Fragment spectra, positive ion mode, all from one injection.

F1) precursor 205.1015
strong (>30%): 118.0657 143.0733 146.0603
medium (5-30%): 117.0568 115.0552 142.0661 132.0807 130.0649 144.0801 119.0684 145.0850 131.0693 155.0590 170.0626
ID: Fragments with one fitting formula: 115.0552 C9H7+. Formula: undetermined. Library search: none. Retention time: 836 s.

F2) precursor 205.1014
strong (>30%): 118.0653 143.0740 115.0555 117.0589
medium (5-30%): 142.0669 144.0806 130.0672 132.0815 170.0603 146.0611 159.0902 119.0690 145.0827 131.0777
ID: Precursor loses C2H5NO2 to 130.0672. Formula: undetermined. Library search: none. Retention time: 837 s.

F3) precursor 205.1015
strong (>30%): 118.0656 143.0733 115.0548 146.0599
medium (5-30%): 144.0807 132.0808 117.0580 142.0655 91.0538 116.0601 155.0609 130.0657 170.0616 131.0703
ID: Formula: undetermined. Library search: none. Retention time: 840 s.

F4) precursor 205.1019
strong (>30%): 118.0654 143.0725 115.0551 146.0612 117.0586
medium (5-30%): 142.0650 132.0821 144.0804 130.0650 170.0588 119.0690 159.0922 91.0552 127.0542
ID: Formula: undetermined. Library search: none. Retention time: 845 s.

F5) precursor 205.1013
strong (>30%): 118.0658 [C8H8N+ (loss of C3H5NO2)] 143.0739 142.0655 [C10H8N+ (loss of CH5NO2)] 146.0604 [C9H8NO+ (loss of C2H5NO)]
medium (5-30%): 132.0808 [C9H10N+ (loss of C2H3NO2)] 115.0554 [C9H7+ (loss of C2H6N2O2)] 130.0657 [C9H8N+ (loss of C2H5NO2)] 144.0798 [C10H10N+ (loss of CH3NO2)] 117.0581 147.0677 119.0685 159.0901 170.0595 [C11H8NO+ (loss of H2O + NH3)] 155.0619 [C10H7N2+ (loss of CH6O2)]
ID: C11H13N2O2+; most likely C11H12N2O2 as [M+H]+. No structure assigned. Estimated probability 0.79. Retention time: 853 s.
Possible structures for C11H12N2O2 [M+H]+ (probability): Tryptophan, NC(Cc1c[nH]c2ccccc12)C(=O)O: 21% | other: 79%

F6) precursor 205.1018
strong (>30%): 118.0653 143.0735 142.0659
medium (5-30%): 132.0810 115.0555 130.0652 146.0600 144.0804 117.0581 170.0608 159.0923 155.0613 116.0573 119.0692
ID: Formula: undetermined. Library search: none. Retention time: 863 s.

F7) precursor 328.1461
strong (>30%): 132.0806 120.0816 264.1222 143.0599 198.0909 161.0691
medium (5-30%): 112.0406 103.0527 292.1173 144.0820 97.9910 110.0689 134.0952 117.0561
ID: Fragments with one fitting formula: 120.0816 C8H10N+, 112.0406 C5H6NO2+. Formula: undetermined. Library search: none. Retention time: 864 s.

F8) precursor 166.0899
strong (>30%): 103.0543 [C8H7+ (loss of CH5NO2)] 120.0809 [C8H10N+ (loss of CH2O2)]
medium (5-30%): 121.0833 104.0586 119.0745 118.0655 [C8H8N+ (loss of CH4O2)] 102.0462 93.0691 [C7H9+ (loss of C2H3NO2)]
weak (<5%): 91.0533 [C7H7+ (loss of C2H5NO2)]
ID: Tentatively Phenylalanine, NC(Cc1ccccc1)C(=O)O or a related isomer (C9H11NO2, [M+H]+). Estimated probability 0.53. Retention time: 866 s.
Possible structures for C9H11NO2 [M+H]+ (probability): Phenylalanine, NC(Cc1ccccc1)C(=O)O: 18% | other: 82%

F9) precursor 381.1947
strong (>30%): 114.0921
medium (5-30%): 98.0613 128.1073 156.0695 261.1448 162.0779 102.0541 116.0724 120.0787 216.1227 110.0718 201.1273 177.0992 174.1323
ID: Precursor loses C6H12O6 to 201.1273. Fragments with one fitting formula: 102.0541 C4H8NO2+, 98.0613 C5H8NO+. Formula candidates: C21H25N4O3+ (87% of fragment height). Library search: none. Retention time: 871 s.

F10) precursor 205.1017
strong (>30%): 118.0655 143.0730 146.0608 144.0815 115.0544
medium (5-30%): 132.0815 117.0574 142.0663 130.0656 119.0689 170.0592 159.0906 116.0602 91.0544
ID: Formula: undetermined. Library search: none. Retention time: 871 s.

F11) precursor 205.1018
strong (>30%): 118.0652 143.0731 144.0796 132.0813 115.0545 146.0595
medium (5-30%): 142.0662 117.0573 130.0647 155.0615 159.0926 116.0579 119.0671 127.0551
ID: Fragments with one fitting formula: 127.0551 C10H7+. Formula: undetermined. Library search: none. Retention time: 878 s.

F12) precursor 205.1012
strong (>30%): 118.0648 [C8H8N+ (loss of C3H5NO2)] 115.0542 [C9H7+ (loss of C2H6N2O2)] 143.0712
medium (5-30%): 144.0787 146.0599 [C9H8NO+ (loss of C2H5NO)] 130.0648 [C9H8N+ (loss of C2H5NO2)] 117.0590 132.0816 [C9H10N+ (loss of C2H3NO2)] 142.0666 [C10H8N+ (loss of CH5NO2)] 91.0522 159.0860 130.0902 128.0534 161.0810
ID: C11H13N2O2+; most likely C11H12N2O2 as [M+H]+. No structure assigned. Class: Indoles and derivatives. Estimated probability 0.83. Retention time: 881 s.
Possible structures for C11H12N2O2 [M+H]+ (probability): Tryptophan, NC(Cc1c[nH]c2ccccc12)C(=O)O: 15% | other: 85%

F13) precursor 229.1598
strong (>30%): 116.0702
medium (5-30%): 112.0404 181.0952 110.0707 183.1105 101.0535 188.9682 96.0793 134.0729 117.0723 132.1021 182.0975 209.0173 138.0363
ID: Formula: undetermined. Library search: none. Retention time: 885 s.

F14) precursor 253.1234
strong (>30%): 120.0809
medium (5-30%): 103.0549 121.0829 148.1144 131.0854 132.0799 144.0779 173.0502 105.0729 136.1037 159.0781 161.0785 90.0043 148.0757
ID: Fragments with one fitting formula: 120.0809 C8H10N+, 103.0549 C8H7+. Formula candidates: C9H21N2O4S+ (66% of fragment height). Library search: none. Retention time: 897 s.

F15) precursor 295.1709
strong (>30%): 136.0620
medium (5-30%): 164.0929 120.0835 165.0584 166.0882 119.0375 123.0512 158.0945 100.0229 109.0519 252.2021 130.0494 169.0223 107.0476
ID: Formula candidates: C12H27N2O4S+ (80% of fragment height). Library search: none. Retention time: 898 s.

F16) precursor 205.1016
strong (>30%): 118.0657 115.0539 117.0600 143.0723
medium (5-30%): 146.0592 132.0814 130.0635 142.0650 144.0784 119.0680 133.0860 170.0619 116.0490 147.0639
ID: Formula: undetermined. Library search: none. Retention time: 924 s.

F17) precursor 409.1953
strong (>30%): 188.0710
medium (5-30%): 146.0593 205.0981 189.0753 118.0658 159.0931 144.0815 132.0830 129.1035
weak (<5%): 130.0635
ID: Fragments with one fitting formula: 144.0815 C10H10N+, 129.1035 C6H13N2O+, 118.0658 C8H8N+. Formula: undetermined. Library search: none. Retention time: 941 s.

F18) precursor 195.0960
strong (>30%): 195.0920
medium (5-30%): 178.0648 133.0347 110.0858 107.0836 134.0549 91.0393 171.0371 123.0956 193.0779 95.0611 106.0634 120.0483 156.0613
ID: Fragments with one fitting formula: 95.0611 C5H7N2+, 91.0393 C3H7O3+. Formula: undetermined. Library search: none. Retention time: 951 s.

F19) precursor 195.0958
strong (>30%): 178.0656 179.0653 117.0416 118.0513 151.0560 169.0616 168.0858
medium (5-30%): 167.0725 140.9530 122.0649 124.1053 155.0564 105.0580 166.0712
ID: Formula: undetermined. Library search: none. Retention time: 969 s.

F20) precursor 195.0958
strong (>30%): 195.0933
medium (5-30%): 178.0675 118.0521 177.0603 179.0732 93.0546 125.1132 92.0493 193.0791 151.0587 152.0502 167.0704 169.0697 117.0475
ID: Precursor loses NH3 to 178.0675, C6H6 to 117.0475. Formula candidates: C10H15N2S+ (44% of fragment height). If right, neutral C10H14N2S, [M+H]+. Under C10H15N2S+: fragment formulas: 178.0675 C10H12NS+, 151.0587 C9H11S+, 117.0475 C4H9N2S+, 92.0493 C6H6N+. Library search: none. Retention time: 978 s.

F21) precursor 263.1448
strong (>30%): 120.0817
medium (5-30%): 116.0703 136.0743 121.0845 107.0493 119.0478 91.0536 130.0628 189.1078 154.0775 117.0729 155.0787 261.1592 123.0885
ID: Fragments with one fitting formula: 116.0703 C5H10NO2+. Formula candidates: C11H23N2O3S+ (64% of fragment height). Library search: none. Retention time: 999 s.

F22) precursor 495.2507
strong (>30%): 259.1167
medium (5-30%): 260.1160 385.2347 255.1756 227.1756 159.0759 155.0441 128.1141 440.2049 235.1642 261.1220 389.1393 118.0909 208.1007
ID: Formula candidates: C28H35N2O6+ (87% of fragment height). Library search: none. Retention time: 1036 s.

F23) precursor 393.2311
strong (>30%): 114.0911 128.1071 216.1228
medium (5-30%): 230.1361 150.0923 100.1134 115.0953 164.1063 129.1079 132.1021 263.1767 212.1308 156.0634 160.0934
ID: Fragments with one fitting formula: 100.1134 C6H14N+. Formula: undetermined. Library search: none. Retention time: 1067 s.

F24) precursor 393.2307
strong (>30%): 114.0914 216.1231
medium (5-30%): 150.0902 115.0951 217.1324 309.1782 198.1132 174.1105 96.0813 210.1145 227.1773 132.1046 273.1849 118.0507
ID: Fragments with one fitting formula: 96.0813 C6H10N+. Formula: undetermined. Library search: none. Retention time: 1084 s.

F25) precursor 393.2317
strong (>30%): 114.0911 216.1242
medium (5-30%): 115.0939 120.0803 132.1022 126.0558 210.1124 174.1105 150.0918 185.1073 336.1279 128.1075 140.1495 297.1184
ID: Formula candidates: C23H29N4O2+ (82% of fragment height). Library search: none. Retention time: 1089 s.

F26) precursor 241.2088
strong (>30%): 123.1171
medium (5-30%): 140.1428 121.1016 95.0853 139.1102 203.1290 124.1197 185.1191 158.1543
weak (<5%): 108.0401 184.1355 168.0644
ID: Formula: undetermined. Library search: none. Retention time: 1117 s.

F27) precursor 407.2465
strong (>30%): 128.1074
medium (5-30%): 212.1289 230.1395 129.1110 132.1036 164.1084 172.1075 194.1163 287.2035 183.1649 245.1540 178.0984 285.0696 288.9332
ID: Formula candidates: C24H31N4O2+ (66% of fragment height). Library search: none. Retention time: 1124 s.

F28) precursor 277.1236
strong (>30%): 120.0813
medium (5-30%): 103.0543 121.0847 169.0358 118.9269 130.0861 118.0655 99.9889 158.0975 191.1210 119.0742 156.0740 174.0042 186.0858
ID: Fragments with one fitting formula: 120.0813 C8H10N+, 118.0655 C8H8N+. Formula candidates: C11H21N2O4S+ (70% of fragment height). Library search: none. Retention time: 1136 s.

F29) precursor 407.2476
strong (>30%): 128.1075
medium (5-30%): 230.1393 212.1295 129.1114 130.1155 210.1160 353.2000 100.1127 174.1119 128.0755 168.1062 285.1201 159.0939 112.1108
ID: Fragments with one fitting formula: 112.1108 C7H14N+, 100.1127 C6H14N+. Formula: undetermined. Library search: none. Retention time: 1148 s.

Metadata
Organism or sample type: Pseudomonas aeruginosa
Acquired on: maXis
Preparation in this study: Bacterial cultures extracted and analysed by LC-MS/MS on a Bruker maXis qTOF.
This injection: treatment: pyocyanin; genotype: phzF2 transposon insertion mutant; strain: PAO1 phzF2 transposon mutant
Data set: Paeruginosa PAO1 - PhzF2 metabolomics
